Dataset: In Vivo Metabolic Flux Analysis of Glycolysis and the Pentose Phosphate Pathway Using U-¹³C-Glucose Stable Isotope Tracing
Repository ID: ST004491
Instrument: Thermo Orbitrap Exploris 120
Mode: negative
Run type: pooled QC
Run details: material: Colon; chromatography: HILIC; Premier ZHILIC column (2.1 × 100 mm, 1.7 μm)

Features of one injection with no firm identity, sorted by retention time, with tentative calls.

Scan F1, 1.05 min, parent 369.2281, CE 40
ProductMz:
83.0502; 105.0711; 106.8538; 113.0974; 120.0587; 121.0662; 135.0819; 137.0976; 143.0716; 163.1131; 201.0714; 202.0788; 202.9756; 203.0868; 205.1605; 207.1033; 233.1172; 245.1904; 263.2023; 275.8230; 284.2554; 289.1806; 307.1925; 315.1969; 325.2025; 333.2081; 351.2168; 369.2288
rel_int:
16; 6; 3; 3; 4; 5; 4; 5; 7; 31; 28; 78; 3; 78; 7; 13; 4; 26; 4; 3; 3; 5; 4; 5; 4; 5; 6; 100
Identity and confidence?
The ion is C20H33O6-.

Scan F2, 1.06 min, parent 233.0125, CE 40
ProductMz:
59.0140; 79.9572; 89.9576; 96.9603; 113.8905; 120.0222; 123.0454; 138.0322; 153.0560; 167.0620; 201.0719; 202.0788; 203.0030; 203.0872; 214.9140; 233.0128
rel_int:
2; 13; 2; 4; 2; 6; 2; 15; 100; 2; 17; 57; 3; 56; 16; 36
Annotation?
C8H9O6S-; most likely C8H10O6S as [M-H]-. No structure assigned.

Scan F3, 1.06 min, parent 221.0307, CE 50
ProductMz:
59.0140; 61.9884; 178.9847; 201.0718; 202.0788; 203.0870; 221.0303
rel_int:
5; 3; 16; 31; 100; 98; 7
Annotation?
Best ion formula, uncertain: C7H9O8-. This ion alone may not settle the call. Much of the strong signal is not assigned to this ion. The spectrum may be mixed.

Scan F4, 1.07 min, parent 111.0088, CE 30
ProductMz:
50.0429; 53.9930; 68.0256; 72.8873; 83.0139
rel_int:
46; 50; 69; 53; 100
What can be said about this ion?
C5H3O3-; most likely C5H4O3 as [M-H]-. No structure assigned. The spectrum may be mixed.

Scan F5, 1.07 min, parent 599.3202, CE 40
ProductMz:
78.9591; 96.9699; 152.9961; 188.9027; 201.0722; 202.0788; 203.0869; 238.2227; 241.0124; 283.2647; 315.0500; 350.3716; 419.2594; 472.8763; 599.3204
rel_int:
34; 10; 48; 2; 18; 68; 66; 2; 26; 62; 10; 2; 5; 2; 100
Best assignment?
Probably LPI 18:0, C27H53O12P, as [M-H]-.
Peak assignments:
- 78.9591 O3P-
- 96.9699 H2O4P-
- 152.9961 C3H6O5P-
- 241.0124 C6H10O8P-
- 283.2647 C18H35O2-
- 599.3204 C27H52O12P- (precursor)

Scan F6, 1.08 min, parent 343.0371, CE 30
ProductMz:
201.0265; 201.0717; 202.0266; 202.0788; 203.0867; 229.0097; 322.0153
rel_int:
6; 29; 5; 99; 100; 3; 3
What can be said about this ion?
Formula candidates: C20H11N2S2- (76% of fragment height).

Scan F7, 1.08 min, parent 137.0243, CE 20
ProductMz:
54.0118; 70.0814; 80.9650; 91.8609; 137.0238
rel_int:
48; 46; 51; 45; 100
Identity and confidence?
C7H5O3-; most likely C7H6O3 as [M-H]-. No structure assigned.

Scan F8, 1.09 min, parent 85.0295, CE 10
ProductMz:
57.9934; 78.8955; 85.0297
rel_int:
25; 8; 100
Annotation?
The ion is C4H5O2-. This scan alone may not settle the call. The spectrum may be mixed.

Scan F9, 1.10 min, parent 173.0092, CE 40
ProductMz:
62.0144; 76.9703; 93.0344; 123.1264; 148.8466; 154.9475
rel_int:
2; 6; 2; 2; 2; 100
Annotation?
The ion is C6H5O6-. This ion alone may not settle the call. Much of the strong signal is not assigned to this ion. The spectrum may be mixed.

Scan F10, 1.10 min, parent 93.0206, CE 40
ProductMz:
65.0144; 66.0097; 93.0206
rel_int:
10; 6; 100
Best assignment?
C3HN4-; most likely C3H2N4 as [M-H]-. No structure assigned.

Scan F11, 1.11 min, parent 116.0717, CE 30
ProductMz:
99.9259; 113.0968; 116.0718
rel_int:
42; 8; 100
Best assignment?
The ion is C5H10NO2-. This scan alone may not settle the call. The spectrum may be mixed.

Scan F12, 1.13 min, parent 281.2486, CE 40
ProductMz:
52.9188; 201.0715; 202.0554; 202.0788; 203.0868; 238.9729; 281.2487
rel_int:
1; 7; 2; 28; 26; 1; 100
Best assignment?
The ion is C18H33O2-.

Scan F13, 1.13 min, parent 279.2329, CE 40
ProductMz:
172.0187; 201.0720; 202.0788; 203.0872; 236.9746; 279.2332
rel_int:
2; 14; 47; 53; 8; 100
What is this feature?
Best ion formula, uncertain: C18H31O2-. Much of the strong signal is not assigned to this ion.

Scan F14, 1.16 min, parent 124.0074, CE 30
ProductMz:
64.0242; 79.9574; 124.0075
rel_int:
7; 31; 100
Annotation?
C2H6NO3S-; most likely C2H7NO3S as [M-H]-. No structure assigned. This scan alone may not settle the call.
Ranked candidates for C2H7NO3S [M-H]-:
- Taurine, NCCS(=O)(=O)O (0.48)
- N-hydroxyethanesulfonimidic acid, CCS(=O)(O)=NO (0.04)
- not listed (0.48)

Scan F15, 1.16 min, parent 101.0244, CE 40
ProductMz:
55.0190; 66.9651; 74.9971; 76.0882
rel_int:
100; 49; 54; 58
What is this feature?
The ion is C4H5O3-. The spectrum may be mixed.
